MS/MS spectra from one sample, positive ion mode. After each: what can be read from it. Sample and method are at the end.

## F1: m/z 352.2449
69.070 | 1 C5H9+
81.070 | 2 C6H9+
85.064 | 1 C5H9O+
93.069 | 2 C7H9+
95.049 | 1 C6H7O+
95.085 | 4 C7H11+
97.065 | 1 C6H9O+
105.070 | 1 C8H9+
107.085 | 2 C8H11+
109.065 | 1 C7H9O+
109.101 | 1 C8H13+
111.044 | 1 C6H7O2+
121.101 | 2
123.080 | 2 C8H11O+
133.101 | 1
135.117 | 1 C10H15+
145.101 | 2 C11H13+
149.096 | 2 C10H13O+
161.096 | 1 C11H13O+
163.112 | 1 C11H15O+
189.127 | 1 C13H17O+
194.115 | 2 C9H17NNaO2+
272.067 | 5
293.172 | 1 C15H26NaO4+
333.203 | 10
334.204 | 4
334.243 | 1
352.245 | 100 C18H35NNaO4+ (precursor)
The ion is C18H35NNaO4+. This ion alone may not settle the call. Confidence 0.96. Elutes at 4.2 min.

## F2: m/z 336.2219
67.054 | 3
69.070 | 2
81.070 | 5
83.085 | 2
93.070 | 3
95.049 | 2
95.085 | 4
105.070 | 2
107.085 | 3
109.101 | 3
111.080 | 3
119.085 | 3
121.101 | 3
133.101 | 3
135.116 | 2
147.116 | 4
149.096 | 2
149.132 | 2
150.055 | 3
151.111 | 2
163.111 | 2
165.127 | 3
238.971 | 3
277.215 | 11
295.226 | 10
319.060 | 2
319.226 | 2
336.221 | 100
Best ion formula, uncertain: C18H32NaO4+. What was isolated is the M+1 isotope of that ion. Confidence 0.53. Elutes at 5.2 min.

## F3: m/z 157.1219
55.018 | 7 C3H3O+
55.054 | 34 C4H7+
57.034 | 20 C3H5O+
57.070 | 22 C4H9+
58.065 | 17
59.049 | 4 C3H7O+
67.054 | 14 C5H7+
69.033 | 16 C4H5O+
69.070 | 42 C5H9+
71.049 | 9 C4H7O+
79.054 | 38 C6H7+
81.070 | 27 C6H9+
83.049 | 100 C5H7O+
83.085 | 19 C6H11+
87.044 | 87 C4H7O2+
93.070 | 48 C7H9+
95.085 | 34 C7H11+
97.028 | 7
97.065 | 28 C6H9O+
97.101 | 5 C7H13+
102.091 | 4
111.080 | 5 C7H11O+
121.101 | 11
128.107 | 5
129.070 | 5
139.075 | 6
139.111 | 11 C9H15O+
142.077 | 6
Ion C9H17O2+, likely [M+H]+ of C9H16O2; structure open. Confidence 0.90. Elutes at 5.3 min.
Structure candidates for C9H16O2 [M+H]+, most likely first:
4-Hydroxynonenal, CCCCCC(O)C=CC=O 0.25
Chalcogran, CCC1CCC2(CCCO2)O1 0.03
none of these 0.72

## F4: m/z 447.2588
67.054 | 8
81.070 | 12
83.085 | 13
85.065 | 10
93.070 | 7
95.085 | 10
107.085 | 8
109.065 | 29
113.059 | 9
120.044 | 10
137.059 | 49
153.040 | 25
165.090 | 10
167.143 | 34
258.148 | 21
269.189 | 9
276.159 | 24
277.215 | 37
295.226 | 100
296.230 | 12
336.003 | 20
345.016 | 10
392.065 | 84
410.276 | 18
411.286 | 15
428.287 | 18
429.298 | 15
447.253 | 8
Low-mass fragments fit 167.143 C11H19O+, 137.059 C8H9O2+, 113.059 C6H9O2+, 109.065 C7H9O+, 107.085 C8H11+, 95.085 C7H11+, 93.070 C7H9+, 85.065 C5H9O+, 83.085 C6H11+, 81.070 C6H9+, 67.054 C5H7+. Elutes at 5.3 min.

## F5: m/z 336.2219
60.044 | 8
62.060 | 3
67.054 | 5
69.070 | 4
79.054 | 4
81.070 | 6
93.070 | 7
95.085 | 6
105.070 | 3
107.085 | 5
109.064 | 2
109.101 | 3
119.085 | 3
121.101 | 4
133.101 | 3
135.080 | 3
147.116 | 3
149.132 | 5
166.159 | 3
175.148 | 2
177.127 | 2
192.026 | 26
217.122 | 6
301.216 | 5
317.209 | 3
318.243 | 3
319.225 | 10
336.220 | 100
Best ion formula, uncertain: C18H32NaO4+. What was isolated is the M+1 isotope of that ion. Elutes at 5.6 min.

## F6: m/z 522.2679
81.070 | 21 C6H9+
109.065 | 43 C7H9O+
129.070 | 30 C10H9+
137.059 | 100 C8H9O2+
157.065 | 15 C11H9O+
173.081 | 26 C8H13O4+
199.148 | 94 C15H19+
209.132 | 14 C16H17+
225.127 | 11 C16H17O+
227.142 | 21 C16H19O+
253.121 | 14 C17H17O2+
255.137 | 13 C17H19O2+
335.199 | 16
345.183 | 11
353.210 | 14 C23H29O3+
363.195 | 19 C24H27O3+
381.205 | 37 C24H29O4+
391.189 | 15 C25H27O4+
399.216 | 10 C24H31O5+
409.200 | 49 C25H29O5+
427.210 | 54 C25H31O6+
441.226 | 26 C26H33O6+
445.220 | 13 C25H33O7+
459.236 | 13 C26H35O7+
469.220 | 14 C27H33O7+
481.292 | 24
487.231 | 12 C27H35O8+
522.264 | 27 C27H40NO9+ (precursor)
Best ion formula, uncertain: C27H40NO9+. Confidence 0.60. Elutes at 5.9 min.

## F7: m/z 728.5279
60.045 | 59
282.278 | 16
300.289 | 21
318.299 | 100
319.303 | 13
Ranked ion formulas (unconfirmed): C40H74NO10+ (85% of fragment height). Under C40H74NO10+: peaks explained: 318.299 C18H40NO3+, 300.289 C18H38NO2+, 282.278 C18H36NO+, 60.045 C2H6NO+. Elutes at 5.9 min.

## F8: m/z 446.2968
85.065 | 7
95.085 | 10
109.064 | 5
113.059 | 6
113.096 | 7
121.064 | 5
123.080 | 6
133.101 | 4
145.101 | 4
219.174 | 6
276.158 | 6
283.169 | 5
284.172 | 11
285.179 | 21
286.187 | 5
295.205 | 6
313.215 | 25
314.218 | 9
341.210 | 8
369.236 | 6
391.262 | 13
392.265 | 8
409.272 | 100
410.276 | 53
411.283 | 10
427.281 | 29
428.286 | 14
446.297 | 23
The ion is C27H41O5+. What was isolated is the M+1 isotope of that ion. Confidence 0.94. Elutes at 6.0 min.

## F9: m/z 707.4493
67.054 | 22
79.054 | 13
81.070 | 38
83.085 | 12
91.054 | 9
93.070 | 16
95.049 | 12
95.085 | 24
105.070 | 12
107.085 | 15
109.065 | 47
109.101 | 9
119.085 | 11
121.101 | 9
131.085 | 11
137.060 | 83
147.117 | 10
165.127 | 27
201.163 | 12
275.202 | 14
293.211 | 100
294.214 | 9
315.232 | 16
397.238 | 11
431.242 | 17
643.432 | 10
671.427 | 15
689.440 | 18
Ranked ion formulas (unconfirmed): C43H63O8+ (92% of fragment height). If right, neutral C43H62O8, [M+H]+. Under C43H63O8+: main product ions: 689.440 C43H61O7+, 431.242 C25H35O6+, 397.238 C25H33O4+, 315.232 C21H31O2+, 293.211 C18H29O3+, 201.163 C15H21+, 165.127 C11H17O+, 147.117 C11H15+, 137.060 C8H9O2+, 131.085 C10H11+, 119.085 C9H11+, 109.101 C8H13+, 109.065 C7H9O+, 107.085 C8H11+, 105.070 C8H9+, 95.085 C7H11+, 95.049 C6H7O+, 93.070 C7H9+, 91.054 C7H7+, 83.085 C6H11+, 81.070 C6H9+, 79.054 C6H7+, 67.054 C5H7+. Precursor loses H2O to 689.440, 2 H2O to 671.427. Elutes at 6.7 min.

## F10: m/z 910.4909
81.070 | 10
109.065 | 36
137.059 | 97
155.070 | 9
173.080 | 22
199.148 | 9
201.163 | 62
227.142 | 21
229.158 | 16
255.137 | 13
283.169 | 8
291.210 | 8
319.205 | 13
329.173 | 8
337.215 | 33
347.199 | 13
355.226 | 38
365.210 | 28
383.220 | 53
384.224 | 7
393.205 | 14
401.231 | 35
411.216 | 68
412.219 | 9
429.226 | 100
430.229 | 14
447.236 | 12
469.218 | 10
Low-mass fragments fit 173.080 C8H13O4+, 155.070 C8H11O3+, 137.059 C8H9O2+, 109.065 C7H9O+, 81.070 C6H9+. Elutes at 6.7 min.

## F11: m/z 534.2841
107.049 | 21 C7H7O+
119.085 | 11 C9H11+
133.065 | 8 C9H9O+
145.064 | 9 C10H9O+
150.055 | 9 C8H8NO2+
159.080 | 11 C11H11O+
162.055 | 8 C9H8NO2+
164.034 | 7 C8H6NO3+
242.080 | 8 C14H12NO3+
268.169 | 100 C18H22NO+
269.171 | 9
286.180 | 25 C18H24NO2+
360.123 | 7 C22H18NO4+
378.133 | 16 C22H20NO5+
396.140 | 9
400.227 | 30 C27H30NO2+
402.205 | 8 C26H28NO3+
414.206 | 7 C27H28NO3+
418.236 | 29 C27H32NO3+
440.242 | 7 C26H34NO5+
452.257 | 7 C31H34NO2+
480.252 | 46 C32H34NO3+
481.255 | 9
498.263 | 43 C32H36NO4+
499.265 | 11
516.273 | 69 C32H38NO5+
517.275 | 13
534.282 | 44 C32H40NO6+ (precursor)
Ion C32H40NO6+, likely [M+H]+ of C32H39NO6; structure open. Confidence 0.80. Elutes at 7.0 min.

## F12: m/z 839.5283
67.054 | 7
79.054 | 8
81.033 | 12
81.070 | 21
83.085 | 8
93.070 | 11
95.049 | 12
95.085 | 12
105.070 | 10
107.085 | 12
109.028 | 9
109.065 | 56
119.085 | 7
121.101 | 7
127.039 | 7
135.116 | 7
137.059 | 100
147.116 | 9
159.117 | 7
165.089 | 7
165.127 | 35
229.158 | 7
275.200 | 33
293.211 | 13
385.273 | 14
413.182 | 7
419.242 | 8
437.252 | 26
Low-mass fragments fit 165.127 C11H17O+, 159.117 C12H15+, 147.116 C11H15+, 137.059 C8H9O2+, 135.116 C10H15+, 127.039 C6H7O3+, 119.085 C9H11+, 109.065 C7H9O+, 109.028 C6H5O2+, 107.085 C8H11+, 105.070 C8H9+, 95.085 C7H11+, 95.049 C6H7O+, 93.070 C7H9+, 83.085 C6H11+, 81.070 C6H9+, 81.033 C5H5O+, 79.054 C6H7+, 67.054 C5H7+. Elutes at 7.3 min.

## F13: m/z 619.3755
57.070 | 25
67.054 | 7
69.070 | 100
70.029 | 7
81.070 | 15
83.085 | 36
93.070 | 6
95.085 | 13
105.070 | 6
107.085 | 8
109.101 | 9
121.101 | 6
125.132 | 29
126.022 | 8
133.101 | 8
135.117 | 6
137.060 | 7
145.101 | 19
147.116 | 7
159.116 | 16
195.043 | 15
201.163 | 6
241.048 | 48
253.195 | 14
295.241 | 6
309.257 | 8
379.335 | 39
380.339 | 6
Ranked ion formulas (unconfirmed): C42H51O4+ (94% of fragment height); C34H55N2O6S+ (100% of fragment height). Low-mass fragments fit 159.116 C12H15+, 147.116 C11H15+, 145.101 C11H13+, 137.060 C8H9O2+, 135.117 C10H15+, 125.132 C9H17+, 109.101 C8H13+, 107.085 C8H11+, 105.070 C8H9+, 95.085 C7H11+, 93.070 C7H9+, 83.085 C6H11+, 81.070 C6H9+, 70.029 C3H4NO+, 69.070 C5H9+, 67.054 C5H7+, 57.070 C4H9+. Elutes at 7.7 min.

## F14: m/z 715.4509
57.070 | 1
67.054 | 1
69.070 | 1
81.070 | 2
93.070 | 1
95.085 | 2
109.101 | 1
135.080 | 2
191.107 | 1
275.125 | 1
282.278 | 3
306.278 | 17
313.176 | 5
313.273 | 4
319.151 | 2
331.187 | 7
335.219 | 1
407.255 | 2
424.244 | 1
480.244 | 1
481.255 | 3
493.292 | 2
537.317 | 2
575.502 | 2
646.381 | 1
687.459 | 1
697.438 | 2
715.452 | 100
Low-mass fragments fit 135.080 C9H11O+, 109.101 C8H13+, 95.085 C7H11+, 93.070 C7H9+, 81.070 C6H9+, 69.070 C5H9+, 67.054 C5H7+, 57.070 C4H9+. Elutes at 7.8 min.

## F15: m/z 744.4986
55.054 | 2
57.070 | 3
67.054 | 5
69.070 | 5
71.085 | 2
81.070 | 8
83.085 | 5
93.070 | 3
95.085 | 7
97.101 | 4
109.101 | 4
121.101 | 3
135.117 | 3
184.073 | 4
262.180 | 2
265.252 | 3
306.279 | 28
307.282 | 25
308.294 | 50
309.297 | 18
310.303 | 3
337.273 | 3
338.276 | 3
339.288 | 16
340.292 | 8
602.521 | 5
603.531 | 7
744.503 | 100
Low-mass fragments fit 135.117 C10H15+, 109.101 C8H13+, 97.101 C7H13+, 95.085 C7H11+, 93.070 C7H9+, 83.085 C6H11+, 81.070 C6H9+, 69.070 C5H9+, 67.054 C5H7+, 57.070 C4H9+. Elutes at 8.2 min.

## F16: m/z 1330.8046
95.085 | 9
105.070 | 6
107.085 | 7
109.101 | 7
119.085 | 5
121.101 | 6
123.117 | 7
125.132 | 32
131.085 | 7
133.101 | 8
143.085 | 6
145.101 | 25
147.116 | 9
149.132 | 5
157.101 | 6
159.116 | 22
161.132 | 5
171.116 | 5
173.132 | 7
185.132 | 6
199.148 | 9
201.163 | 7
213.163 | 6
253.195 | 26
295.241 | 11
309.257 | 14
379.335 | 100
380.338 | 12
Low-mass fragments fit 173.132 C13H17+, 161.132 C12H17+, 159.116 C12H15+, 157.101 C12H13+, 147.116 C11H15+, 145.101 C11H13+, 143.085 C11H11+, 131.085 C10H11+, 125.132 C9H17+, 123.117 C9H15+, 109.101 C8H13+, 107.085 C8H11+, 105.070 C8H9+, 95.085 C7H11+. Elutes at 8.3 min.

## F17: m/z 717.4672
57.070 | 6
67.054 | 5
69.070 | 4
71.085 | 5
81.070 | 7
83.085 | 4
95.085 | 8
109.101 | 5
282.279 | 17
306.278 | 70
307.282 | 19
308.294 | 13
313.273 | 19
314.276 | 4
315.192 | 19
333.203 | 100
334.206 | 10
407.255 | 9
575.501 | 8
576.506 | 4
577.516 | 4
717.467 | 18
Low-mass fragments fit 95.085 C7H11+, 81.070 C6H9+, 71.085 C5H11+, 57.070 C4H9+. Elutes at 8.4 min.

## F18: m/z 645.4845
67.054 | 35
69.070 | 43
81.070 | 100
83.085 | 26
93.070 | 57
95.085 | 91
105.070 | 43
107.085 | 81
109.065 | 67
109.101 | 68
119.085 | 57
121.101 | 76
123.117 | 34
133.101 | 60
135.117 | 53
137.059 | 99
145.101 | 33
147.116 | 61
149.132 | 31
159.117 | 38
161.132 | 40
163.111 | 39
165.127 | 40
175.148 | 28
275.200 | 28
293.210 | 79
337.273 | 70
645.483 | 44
Ranked ion formulas (unconfirmed): C36H70O7P+ (100% of fragment height). Low-mass fragments fit 165.127 C11H17O+, 163.111 C11H15O+, 161.132 C12H17+, 159.117 C12H15+, 149.132 C11H17+, 147.116 C11H15+, 145.101 C11H13+, 137.059 C8H9O2+, 135.117 C10H15+, 123.117 C9H15+, 119.085 C9H11+, 109.101 C8H13+, 109.065 C7H9O+, 107.085 C8H11+, 105.070 C8H9+, 95.085 C7H11+, 93.070 C7H9+, 83.085 C6H11+, 81.070 C6H9+, 69.070 C5H9+, 67.054 C5H7+. Elutes at 8.6 min.

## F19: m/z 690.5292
55.054 | 7 C4H7+
67.054 | 23 C5H7+
69.070 | 17 C5H9+
79.054 | 12 C6H7+
81.070 | 35 C6H9+
83.085 | 14 C6H11+
91.054 | 7 C7H7+
93.070 | 17 C7H9+
95.085 | 32 C7H11+
97.101 | 8 C7H13+
105.070 | 9 C8H9+
107.085 | 13 C8H11+
109.065 | 28 C7H9O+
109.101 | 16 C8H13+
119.085 | 10 C9H11+
121.101 | 15
123.116 | 9 C9H15+
133.101 | 9
135.117 | 9 C10H15+
137.059 | 41 C8H9O2+
165.127 | 11 C11H17O+
317.208 | 9
335.257 | 96 C21H35O3+
336.260 | 14
337.273 | 100 C21H37O3+
338.276 | 10
339.290 | 8
627.460 | 32 C39H63O6+
Best ion formula, uncertain: C41H72NO7+. Confidence 0.83. Elutes at 9.2 min.

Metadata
Organism or sample type: Alternaria
Instrument: Q Exactive
Time: 3 weeks
Extract: ethyl acetate
Method: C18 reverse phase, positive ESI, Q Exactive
Material: fungal culture extract
Dataset: Chemical and Genetic Fungal Diversity
